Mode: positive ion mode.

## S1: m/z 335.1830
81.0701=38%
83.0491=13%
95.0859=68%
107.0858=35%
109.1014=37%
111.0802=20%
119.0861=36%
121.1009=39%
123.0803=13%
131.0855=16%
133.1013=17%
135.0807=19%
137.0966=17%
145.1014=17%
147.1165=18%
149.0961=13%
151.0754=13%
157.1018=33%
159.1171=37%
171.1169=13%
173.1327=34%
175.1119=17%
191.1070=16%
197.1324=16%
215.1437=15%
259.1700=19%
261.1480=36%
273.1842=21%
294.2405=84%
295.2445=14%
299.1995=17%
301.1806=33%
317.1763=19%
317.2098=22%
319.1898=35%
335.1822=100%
Low-mass fragments fit 173.1327 C13H17+, 171.1169 C13H15+, 159.1171 C12H15+, 157.1018 C12H13+, 147.1165 C11H15+, 145.1014 C11H13+, 137.0966 C9H13O+, 135.0807 C9H11O+, 133.1013 C10H13+, 131.0855 C10H11+, 121.1009 C9H13+, 119.0861 C9H11+, 109.1014 C8H13+, 107.0858 C8H11+, 95.0859 C7H11+, 81.0701 C6H9+. No confident formula. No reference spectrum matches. RT = 9.2 min

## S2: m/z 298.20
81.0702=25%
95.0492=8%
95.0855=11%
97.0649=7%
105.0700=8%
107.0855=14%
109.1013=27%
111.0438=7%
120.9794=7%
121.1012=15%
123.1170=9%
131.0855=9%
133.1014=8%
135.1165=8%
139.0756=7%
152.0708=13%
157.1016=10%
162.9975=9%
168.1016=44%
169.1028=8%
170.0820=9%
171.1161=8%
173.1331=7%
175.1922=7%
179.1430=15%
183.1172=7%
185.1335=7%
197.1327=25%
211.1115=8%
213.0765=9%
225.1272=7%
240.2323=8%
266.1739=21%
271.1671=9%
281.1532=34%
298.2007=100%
Low-mass fragments fit 135.1165 C10H15+, 133.1014 C10H13+, 123.1170 C9H15+, 121.1012 C9H13+, 109.1013 C8H13+, 107.0855 C8H11+, 105.0700 C8H9+, 95.0855 C7H11+, 81.0702 C6H9+. No confident formula. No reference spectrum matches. RT = 9.3 min

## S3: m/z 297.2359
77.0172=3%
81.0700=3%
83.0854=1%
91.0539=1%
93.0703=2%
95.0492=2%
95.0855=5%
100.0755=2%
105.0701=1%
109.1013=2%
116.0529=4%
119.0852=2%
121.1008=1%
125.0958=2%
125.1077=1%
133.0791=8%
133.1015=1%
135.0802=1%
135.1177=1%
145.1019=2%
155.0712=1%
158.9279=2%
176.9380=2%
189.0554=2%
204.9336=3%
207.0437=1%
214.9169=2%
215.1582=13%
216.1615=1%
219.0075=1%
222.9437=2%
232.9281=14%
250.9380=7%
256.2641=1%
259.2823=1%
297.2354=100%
Low-mass fragments fit 135.1177 C10H15+, 125.1077 C7H13N2+, 121.1008 C9H13+, 109.1013 C8H13+, 95.0855 C7H11+, 93.0703 C7H9+, 91.0539 C7H7+, 83.0854 C6H11+, 81.0700 C6H9+. No confident formula. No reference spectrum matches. RT = 9.3 min

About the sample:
Source given for the study: environmental samples
MS platform: Q Exactive
Study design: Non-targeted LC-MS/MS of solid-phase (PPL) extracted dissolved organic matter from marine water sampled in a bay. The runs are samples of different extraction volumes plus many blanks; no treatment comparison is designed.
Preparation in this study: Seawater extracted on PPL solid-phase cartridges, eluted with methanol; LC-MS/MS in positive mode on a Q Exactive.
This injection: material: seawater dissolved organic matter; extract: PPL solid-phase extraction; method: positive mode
Project: Marine DOM Hawaii K-Bay Survey
MassIVE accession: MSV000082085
